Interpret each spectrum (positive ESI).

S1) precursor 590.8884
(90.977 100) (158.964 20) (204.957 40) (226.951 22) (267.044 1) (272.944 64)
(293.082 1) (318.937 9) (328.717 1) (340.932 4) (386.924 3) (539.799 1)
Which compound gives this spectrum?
Reads as inorganic or metal-containing ion. RT 43 s.

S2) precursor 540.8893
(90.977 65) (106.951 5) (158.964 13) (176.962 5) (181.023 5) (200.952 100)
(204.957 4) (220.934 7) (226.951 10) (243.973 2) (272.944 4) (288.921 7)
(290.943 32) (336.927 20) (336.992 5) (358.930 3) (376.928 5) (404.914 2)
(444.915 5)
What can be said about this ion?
Reads as inorganic or metal-containing ion. RT 44 s.

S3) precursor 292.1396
(80.948 15) (82.946 3) (83.050 2) (87.045 100)(C4H7O2+) (88.076 13)(C4H10NO+) (99.044 11)(C5H7O2+)
(101.024 2) (107.071 4)(C4H11O3+) (110.060 5)(C6H8NO+) (111.044 2) (114.092 3) (132.102 3)
(145.050 56)(C6H9O4+) (148.096 2) (158.098 4) (159.067 2) (164.092 9)(C6H14NO4+) (174.039 2)
(174.112 51)(C8H16NO3+) (206.103 4) (232.117 19)(C10H18NO5+) (234.084 2) (237.029 3) (251.046 2)
(254.888 2) (254.994 2) (256.990 2) (292.139 87)(C12H22NO7+ (precursor))
Best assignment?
Likely formula C12H21NO7 ([M+H]+, ion C12H22NO7+). RT 52 s.
Ranked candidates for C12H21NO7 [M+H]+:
  CC(=O)OCCN(CCO)CCOC(=O)CCC(=O)O (in silico) (0.14)
  not listed (0.86)

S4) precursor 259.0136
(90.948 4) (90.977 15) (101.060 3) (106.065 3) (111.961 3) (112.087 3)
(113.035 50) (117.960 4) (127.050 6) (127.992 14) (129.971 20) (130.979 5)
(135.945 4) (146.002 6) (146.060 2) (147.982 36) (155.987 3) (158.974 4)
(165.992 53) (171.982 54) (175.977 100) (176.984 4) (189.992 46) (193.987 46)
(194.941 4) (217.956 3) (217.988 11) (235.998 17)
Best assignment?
Probably not a sample metabolite as such: iron adduct ion, FeC8H13NO5+. RT 72 s.

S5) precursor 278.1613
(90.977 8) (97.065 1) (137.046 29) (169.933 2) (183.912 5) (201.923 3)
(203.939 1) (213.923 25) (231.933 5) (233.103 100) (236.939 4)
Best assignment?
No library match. No confident formula. Losses from the precursor: C2H7N to 233.103. RT 147 s.

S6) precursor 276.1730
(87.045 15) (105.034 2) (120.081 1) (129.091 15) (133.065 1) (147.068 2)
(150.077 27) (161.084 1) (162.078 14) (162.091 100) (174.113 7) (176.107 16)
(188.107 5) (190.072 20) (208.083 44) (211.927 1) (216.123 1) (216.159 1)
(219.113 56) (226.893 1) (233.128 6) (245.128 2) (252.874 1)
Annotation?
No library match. No confident formula. Fragments with one fitting formula: 129.091 C7H13O2+, 87.045 C4H7O2+. RT 164 s.

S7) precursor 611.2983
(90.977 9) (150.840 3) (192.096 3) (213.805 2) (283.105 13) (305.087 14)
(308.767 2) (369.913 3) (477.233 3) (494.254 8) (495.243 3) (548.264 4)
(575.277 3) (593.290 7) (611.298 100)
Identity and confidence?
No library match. No confident formula. Losses from the precursor: H2O to 593.290, 2 H2O to 575.277. RT 165 s.

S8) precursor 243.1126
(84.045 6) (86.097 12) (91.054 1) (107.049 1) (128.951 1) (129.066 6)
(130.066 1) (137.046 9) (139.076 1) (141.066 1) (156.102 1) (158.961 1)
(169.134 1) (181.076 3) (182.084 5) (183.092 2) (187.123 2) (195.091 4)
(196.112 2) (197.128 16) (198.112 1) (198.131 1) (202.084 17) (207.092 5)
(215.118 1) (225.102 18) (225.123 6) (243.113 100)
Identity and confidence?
Composition C14H15N2O2+; not identified further. RT 170 s.

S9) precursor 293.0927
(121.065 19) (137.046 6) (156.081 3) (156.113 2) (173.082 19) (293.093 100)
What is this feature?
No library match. No confident formula. Fragments with one fitting formula: 156.113 C7H14N3O+, 156.081 C11H10N+, 121.065 C8H9O+. RT 172 s.

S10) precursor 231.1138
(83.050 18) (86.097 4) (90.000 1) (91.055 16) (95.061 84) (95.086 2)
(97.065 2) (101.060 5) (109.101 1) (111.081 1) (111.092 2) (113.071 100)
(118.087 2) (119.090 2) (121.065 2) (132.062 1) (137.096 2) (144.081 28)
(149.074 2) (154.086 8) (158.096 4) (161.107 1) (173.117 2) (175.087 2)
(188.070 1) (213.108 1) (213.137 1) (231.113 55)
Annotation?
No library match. Formula candidates: C13H15N2O2+ (90% of fragment height). Fragments with one fitting formula: 144.081 C10H10N+, 113.071 C5H9N2O+, 95.061 C5H7N2+, 91.055 C7H7+, 83.050 C5H7O+. Possible markers: 91.055 (benzyl or tropylium). RT 178 s.

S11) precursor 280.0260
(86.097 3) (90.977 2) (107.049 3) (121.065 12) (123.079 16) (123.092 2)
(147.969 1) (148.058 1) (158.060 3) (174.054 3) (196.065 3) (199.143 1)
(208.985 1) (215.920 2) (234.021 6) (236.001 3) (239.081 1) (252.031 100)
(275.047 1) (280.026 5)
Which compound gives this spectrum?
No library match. Formula candidates: C9H12Cl2N3O3+ (69% of fragment height). Losses from the precursor: CO to 252.031. Fragments with one fitting formula: 121.065 C8H9O+. RT 178 s.

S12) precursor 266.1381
(87.045 100)(C4H7O2+) (88.076 9)(C4H10NO+) (91.055 24)(C7H7+) (115.854 2) (130.086 78)(C6H12NO2+) (160.076 6)(C10H10NO+)
(163.075 61)(C10H11O2+) (198.022 6) (206.117 16)(C12H16NO2+) (224.128 2) (249.103 8) (266.140 28)(C14H20NO4+ (precursor))
Best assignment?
Best ion formula, uncertain: C14H20NO4+. RT 178 s.

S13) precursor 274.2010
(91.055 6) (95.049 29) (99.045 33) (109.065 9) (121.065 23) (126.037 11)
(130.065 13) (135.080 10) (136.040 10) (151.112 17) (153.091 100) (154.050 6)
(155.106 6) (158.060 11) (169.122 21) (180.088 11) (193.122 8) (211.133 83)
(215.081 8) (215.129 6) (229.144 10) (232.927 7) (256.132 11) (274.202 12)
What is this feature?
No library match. Formula candidates: C14H28NO4+ (58% of fragment height). Fragments with one fitting formula: 99.045 C5H7O2+. RT 186 s.

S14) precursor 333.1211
(87.045 4) (98.984 4) (118.065 8)(C8H8N+) (130.065 6)(C9H8N+) (132.081 1) (146.060 3)
(158.060 100)(C10H8NO+) (159.068 14)(C10H9NO+•) (160.076 18)(C10H10NO+) (164.093 2) (174.055 17)(C10H8NO2+) (174.112 4)
(175.116 4) (197.019 2) (197.074 1) (198.055 18)(C12H8NO2+) (246.884 1) (251.146 1)
(268.869 2) (315.111 4) (333.122 6)(C20H17N2O3+ (precursor))
What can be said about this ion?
Likely formula C20H16N2O3 ([M+H]+, ion C20H17N2O3+). RT 190 s.

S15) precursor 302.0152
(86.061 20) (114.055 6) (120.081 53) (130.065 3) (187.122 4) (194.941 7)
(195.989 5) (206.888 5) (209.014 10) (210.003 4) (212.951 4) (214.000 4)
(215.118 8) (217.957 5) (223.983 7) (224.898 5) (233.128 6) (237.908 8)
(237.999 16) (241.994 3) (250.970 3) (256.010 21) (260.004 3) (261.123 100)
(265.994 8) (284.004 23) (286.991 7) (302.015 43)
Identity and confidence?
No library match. No confident formula. Losses from the precursor: H2O to 284.004, CH2O2 to 256.010, CH2O2 + H2O to 237.999. Fragments with one fitting formula: 86.061 C4H8NO+. RT 192 s.

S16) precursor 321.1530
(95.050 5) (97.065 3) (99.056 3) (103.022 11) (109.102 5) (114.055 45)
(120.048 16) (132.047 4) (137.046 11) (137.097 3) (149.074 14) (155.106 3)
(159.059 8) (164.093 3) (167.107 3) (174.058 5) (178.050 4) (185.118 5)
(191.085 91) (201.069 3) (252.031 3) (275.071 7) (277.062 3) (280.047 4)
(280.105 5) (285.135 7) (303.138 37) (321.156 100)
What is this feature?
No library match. No confident formula. Fragments with one fitting formula: 114.055 C5H8NO2+, 109.102 C8H13+, 95.050 C6H7O+. RT 192 s.

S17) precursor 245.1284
(86.060 2) (86.097 2)(C5H12N+) (91.055 2)(C7H7+) (98.060 7)(C5H8NO+) (98.071 3) (104.071 2)
(107.049 4)(C7H7O+) (108.052 3) (109.076 22)(C6H9N2+) (115.076 2) (120.081 51)(C8H10N+) (126.037 12)
(127.041 14)(C9H5N+•) (127.087 13)(C6H11N2O+) (130.064 1) (131.068 2) (138.091 2) (139.094 2)
(154.073 13)(C7H10N2O2+•) (158.060 3)(C10H8NO+) (159.063 5) (163.075 2)(C10H11O2+) (172.112 4)(C12H14N+) (189.139 1)
(204.061 2) (217.133 14)(C13H17N2O+) (227.081 2) (245.128 100)(C14H17N2O2+ (precursor))
What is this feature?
Likely cyclo(L-Phe-D-Pro), O=C1NC(Cc2ccccc2)C(=O)N2CCCC12 or a close isomer (C14H16N2O2, [M+H]+). RT 192 s.
Ranked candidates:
  cyclo(L-Phe-D-Pro), O=C1NC(Cc2ccccc2)C(=O)N2CCCC12 as [M+H]+ (0.80)
  Prolylyphenylalanine, O=C(O)C(Cc1ccccc1)NC(=O)C1CCCN1 as [M+H-H2O]+ (0.03)
  not listed (0.17)

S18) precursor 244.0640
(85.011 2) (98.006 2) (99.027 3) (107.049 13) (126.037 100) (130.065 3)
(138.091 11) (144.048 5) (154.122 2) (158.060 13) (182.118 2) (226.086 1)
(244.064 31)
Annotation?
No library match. Formula candidates: C10H14NO4S+ (89% of fragment height). The first would be C10H13NO4S as [M+H]+. If C10H14NO4S+: peaks explained: 158.060 C10H8NO+, 144.048 C6H10NOS+, 138.091 C8H12NO+, 126.037 C6H8NS+, 107.049 C7H7O+. RT 193 s.

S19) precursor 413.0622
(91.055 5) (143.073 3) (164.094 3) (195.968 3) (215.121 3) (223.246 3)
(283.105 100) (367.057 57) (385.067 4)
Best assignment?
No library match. Formula candidates: C14H18N2NaO9S+ (89% of fragment height). Losses from the precursor: CH2O2 to 367.057. Fragments with one fitting formula: 91.055 C7H7+. RT 195 s.

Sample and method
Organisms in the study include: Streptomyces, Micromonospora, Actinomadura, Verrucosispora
Instrument: Q Exactive
Medium: medium A1
Strain: PTE-030
Material: bacterial culture crude extract
Time: 7 days
Method: Q Exactive, C18, positive mode
Extract: ethyl acetate
Dataset: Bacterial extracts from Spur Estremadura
Keywords: Spur Estremadura, Bacteria, Marine bacteria
